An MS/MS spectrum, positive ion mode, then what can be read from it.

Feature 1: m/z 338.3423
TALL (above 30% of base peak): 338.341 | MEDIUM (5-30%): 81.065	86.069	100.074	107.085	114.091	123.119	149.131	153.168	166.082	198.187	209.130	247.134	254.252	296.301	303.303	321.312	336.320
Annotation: Ion formula probably C22H44NO+. Eluted at 547 s.

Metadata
Organism or sample type: Escherichia coli
Acquired on: maXis 4G
Study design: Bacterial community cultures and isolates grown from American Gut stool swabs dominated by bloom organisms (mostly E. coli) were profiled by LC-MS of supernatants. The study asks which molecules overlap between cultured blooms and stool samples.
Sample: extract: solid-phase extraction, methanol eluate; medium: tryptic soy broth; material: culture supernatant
Title: AMG Bloom Attack
Keywords: bacteria, cultures, bloom
